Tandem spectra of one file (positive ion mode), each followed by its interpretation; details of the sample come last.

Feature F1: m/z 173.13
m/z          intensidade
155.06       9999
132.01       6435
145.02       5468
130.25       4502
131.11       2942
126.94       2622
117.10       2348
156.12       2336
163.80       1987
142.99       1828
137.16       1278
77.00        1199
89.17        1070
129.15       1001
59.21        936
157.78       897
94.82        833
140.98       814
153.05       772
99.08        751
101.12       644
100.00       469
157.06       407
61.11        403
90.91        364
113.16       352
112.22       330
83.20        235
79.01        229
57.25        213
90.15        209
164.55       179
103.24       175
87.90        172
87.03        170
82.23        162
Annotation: Ion formula probably C8H17N2O2+. This spectrum alone may not be enough to confirm it. The spectrum may be mixed. It comes off at 722 s. CE 35.

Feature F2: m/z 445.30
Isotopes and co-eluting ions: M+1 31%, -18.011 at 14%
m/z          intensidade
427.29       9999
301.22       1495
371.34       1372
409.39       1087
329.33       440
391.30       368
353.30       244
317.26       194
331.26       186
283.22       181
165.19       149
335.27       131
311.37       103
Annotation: Ion formula probably C27H41O5+. This spectrum alone may not be enough to confirm it. It comes off at 1317 s. CE 35.

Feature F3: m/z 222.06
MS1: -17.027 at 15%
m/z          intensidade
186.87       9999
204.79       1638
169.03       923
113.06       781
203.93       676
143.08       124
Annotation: Ion formula probably C7H12NO7+. This spectrum alone may not be enough to confirm it. It comes off at 602 s. CE 35.

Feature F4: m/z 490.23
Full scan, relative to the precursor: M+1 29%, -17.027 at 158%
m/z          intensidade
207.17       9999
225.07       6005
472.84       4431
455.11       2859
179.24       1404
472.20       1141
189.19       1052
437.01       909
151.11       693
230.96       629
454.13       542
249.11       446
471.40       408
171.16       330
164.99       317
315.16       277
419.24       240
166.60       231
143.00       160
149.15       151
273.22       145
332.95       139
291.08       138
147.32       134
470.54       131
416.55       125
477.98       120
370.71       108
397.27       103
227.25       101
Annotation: Ion formula probably C22H36NO11+. This spectrum alone may not be enough to confirm it. It comes off at 1407 s. CE 35.

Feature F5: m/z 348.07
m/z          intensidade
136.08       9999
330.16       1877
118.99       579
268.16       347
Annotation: Ion formula probably C10H15N5O7P+. This spectrum alone may not be enough to confirm it. It comes off at 733 s. CE 35.

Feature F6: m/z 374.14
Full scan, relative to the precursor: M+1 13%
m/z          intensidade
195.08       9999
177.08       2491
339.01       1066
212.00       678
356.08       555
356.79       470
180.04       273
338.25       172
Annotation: Ion formula probably C16H24NO9+. This spectrum alone may not be enough to confirm it. It comes off at 1189 s. CE 35.
Chance of each structure for C16H20O9 [M+NH4]+: O=C(O)CC(=O)OCC1OC(OCc2ccccc2)C(O)C(O)C1O 0.31 | none of these 0.69

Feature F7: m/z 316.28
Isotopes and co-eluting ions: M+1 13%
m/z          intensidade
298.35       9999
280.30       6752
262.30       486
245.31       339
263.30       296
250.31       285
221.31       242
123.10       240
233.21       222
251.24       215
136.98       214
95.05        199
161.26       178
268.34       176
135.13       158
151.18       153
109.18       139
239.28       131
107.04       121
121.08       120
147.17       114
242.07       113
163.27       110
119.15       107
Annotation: Ion formula probably C18H38NO3+. This spectrum alone may not be enough to confirm it. It comes off at 1972 s. CE 35.

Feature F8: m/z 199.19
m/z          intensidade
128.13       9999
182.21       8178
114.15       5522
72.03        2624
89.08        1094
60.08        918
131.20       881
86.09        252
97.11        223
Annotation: Ion formula probably C10H23N4+. This spectrum alone may not be enough to confirm it. It comes off at 789 s. CE 35.

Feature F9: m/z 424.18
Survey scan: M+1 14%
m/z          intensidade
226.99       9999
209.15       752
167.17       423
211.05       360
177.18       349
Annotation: Ion formula probably C17H30NO11+. This spectrum alone may not be enough to confirm it. It comes off at 809 s. CE 35.

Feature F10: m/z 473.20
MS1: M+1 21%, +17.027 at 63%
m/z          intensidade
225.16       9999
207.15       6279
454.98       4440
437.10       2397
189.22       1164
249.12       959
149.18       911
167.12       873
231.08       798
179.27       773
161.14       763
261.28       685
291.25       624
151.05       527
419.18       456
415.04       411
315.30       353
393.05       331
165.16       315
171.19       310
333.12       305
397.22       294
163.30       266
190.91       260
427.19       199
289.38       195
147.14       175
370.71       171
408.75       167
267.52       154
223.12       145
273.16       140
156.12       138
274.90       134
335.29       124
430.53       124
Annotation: Ion formula probably C22H33O11+. This spectrum alone may not be enough to confirm it. It comes off at 1406 s. CE 35.

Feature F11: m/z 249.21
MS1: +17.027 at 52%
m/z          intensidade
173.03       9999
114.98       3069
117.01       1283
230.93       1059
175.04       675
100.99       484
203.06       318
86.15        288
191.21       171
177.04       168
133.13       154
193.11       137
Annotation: Ion formula probably C13H29O4+. This spectrum alone may not be enough to confirm it. It comes off at 467 s. CE 35.

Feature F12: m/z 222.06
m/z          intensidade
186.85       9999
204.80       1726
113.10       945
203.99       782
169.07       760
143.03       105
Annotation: Ion formula probably C7H12NO7+. This spectrum alone may not be enough to confirm it. It comes off at 502 s. CE 35.

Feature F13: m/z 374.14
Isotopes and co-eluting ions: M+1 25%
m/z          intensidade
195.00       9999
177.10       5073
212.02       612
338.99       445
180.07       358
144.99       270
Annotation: Ion formula probably C16H24NO9+. This spectrum alone may not be enough to confirm it. It comes off at 1139 s. CE 35.

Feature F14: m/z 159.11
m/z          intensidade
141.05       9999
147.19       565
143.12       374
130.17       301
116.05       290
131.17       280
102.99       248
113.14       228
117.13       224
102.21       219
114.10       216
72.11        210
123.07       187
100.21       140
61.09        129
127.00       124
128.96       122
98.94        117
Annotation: Ion formula probably C7H15N2O2+. This spectrum alone may not be enough to confirm it. It comes off at 432 s. CE 35.

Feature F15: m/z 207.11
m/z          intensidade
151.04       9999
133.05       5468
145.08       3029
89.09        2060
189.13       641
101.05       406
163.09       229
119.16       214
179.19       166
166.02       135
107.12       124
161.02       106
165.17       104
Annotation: Ion formula probably C11H15N2O2+. This spectrum alone may not be enough to confirm it. It comes off at 884 s. CE 35.

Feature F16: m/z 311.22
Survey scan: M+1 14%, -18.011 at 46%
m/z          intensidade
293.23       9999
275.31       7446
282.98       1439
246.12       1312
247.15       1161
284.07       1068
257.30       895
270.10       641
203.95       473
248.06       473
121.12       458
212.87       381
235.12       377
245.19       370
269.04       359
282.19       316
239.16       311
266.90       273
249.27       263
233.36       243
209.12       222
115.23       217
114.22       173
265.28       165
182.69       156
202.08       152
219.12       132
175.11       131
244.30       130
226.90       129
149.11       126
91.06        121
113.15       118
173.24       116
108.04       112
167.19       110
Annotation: Ion formula probably C18H31O4+. This spectrum alone may not be enough to confirm it. It comes off at 1792 s. CE 35.

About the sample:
Dataset: Comparison of leaf metabolites among spinach varieties 2
